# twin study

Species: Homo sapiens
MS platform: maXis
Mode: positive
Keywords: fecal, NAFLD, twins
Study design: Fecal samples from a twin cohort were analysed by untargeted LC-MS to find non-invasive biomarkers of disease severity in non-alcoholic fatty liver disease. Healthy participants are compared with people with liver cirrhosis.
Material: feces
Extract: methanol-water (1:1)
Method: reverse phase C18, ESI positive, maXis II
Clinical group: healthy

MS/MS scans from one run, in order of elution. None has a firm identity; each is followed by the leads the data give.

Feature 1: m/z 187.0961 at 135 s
(81.070;16) = C6H9+
(95.078;7)
(97.030;9)
(98.971;5)
(109.062;11)
(123.080;14) = C8H11O+ (CH2O2 + H2O lost)
(124.952;6)
(131.969;5)
(141.089;20)
(146.059;7)
(151.075;29) = C9H11O2+ (2 H2O lost)
(158.116;6)
(159.965;8)
(162.991;6)
(169.085;100) = C9H13O3+ (H2O lost)
(170.092;9)
(181.950;14)
(187.096;19) = C9H15O4+ precursor
Annotation: Ion C9H15O4+, likely [M+H]+ of C9H14O4; structure open. Confidence 0.90.

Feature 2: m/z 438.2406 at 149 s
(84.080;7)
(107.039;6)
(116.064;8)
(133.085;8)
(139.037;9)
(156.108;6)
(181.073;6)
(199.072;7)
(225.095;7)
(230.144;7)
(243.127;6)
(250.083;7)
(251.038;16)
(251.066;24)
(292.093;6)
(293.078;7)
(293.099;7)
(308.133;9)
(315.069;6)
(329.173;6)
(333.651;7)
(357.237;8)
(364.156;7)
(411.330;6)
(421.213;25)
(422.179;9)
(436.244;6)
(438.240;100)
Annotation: Precursor loses NH3 to 421.213. By mass alone: 84.080 C5H10N+.

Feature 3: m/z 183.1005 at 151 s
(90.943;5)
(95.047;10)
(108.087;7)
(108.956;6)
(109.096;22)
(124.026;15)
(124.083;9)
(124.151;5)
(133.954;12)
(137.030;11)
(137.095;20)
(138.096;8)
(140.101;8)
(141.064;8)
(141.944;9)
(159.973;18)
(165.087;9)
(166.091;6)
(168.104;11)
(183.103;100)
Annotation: Precursor loses CH2O2 to 137.095, C3H9N to 124.026.

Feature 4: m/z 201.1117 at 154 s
(85.062;4)
(92.053;2)
(93.072;2)
(95.085;8) = C7H11+
(97.063;3)
(99.084;1)
(109.066;4)
(109.099;16)
(110.105;1)
(113.059;7) = C6H9O2+ (C4H8O2 lost)
(113.090;2)
(119.084;4)
(123.078;22)
(124.084;2)
(127.073;3)
(127.111;1)
(137.095;32) = C9H13O+ (CH2O2 + H2O lost)
(138.097;2)
(155.106;41) = C9H15O2+ (CH2O2 lost)
(156.114;2)
(165.088;19)
(183.066;2)
(183.101;100) = C10H15O3+ (H2O lost)
(184.102;10)
(184.129;2)
(185.114;1)
(196.105;2)
(201.112;49) = C10H17O4+ precursor
Annotation: Ion formula probably C10H17O4+. Possibly formed in the source. Confidence 0.75.

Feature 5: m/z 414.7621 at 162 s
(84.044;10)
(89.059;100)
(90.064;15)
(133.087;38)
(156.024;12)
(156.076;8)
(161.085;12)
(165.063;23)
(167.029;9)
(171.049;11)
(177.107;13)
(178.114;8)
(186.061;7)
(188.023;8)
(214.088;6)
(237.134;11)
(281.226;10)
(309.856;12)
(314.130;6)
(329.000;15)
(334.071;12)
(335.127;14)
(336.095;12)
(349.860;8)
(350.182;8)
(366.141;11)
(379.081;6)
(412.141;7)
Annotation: By mass alone: 89.059 C4H9O2+, 84.044 C4H6NO+.

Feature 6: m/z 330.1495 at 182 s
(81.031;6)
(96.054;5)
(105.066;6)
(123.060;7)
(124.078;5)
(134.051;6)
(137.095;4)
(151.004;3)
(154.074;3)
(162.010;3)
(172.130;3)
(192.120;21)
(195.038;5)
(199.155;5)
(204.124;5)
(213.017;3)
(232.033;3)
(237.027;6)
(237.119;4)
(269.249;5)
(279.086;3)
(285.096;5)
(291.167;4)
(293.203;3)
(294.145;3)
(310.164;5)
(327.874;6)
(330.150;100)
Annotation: Ion formula probably C19H21FNO3+.

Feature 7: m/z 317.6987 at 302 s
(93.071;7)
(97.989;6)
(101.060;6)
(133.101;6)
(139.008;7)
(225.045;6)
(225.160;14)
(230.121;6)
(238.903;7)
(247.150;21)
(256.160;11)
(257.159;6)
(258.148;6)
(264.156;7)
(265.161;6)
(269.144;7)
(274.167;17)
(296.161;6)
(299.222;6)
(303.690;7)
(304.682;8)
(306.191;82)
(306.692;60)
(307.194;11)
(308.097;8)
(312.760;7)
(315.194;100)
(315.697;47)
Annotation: By mass alone: 101.060 C5H9O2+.

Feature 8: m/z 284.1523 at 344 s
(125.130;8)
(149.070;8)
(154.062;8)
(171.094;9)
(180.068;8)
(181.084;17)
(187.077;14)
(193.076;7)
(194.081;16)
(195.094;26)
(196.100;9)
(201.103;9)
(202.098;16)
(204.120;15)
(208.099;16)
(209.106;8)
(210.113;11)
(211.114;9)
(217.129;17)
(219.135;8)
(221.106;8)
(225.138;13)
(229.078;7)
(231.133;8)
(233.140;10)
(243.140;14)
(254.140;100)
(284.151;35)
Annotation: Precursor loses CH2O to 254.140. Candidate ion formulas, none certain: C14H23ClN3O+ (41% of fragment height).

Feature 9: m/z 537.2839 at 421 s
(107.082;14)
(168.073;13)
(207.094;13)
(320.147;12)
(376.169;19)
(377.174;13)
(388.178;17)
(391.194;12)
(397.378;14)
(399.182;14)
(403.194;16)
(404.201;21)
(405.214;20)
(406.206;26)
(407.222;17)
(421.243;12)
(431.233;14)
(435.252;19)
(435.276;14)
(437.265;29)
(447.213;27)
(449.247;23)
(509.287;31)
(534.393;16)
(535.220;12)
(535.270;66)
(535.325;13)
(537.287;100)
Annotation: Ion formula probably C33H37N4O3+. This scan alone may not settle the call.

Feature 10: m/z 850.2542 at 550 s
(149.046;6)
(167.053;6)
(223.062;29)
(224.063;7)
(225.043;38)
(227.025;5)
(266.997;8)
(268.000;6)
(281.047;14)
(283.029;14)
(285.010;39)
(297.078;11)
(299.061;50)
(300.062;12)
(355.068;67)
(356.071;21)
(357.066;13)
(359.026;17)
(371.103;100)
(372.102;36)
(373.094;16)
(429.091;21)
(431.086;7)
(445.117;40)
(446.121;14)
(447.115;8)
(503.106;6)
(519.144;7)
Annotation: Reads as siloxane background ion. Confidence 0.95.

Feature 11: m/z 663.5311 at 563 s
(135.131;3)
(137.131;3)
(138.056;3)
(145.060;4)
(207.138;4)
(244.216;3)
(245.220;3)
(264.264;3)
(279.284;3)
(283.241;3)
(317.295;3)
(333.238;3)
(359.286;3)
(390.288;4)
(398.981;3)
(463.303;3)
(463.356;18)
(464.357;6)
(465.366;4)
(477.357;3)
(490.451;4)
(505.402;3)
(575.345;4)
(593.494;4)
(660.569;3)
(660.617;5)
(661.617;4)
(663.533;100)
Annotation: By mass alone: 145.060 C5H9N2O3+, 137.131 C10H17+.
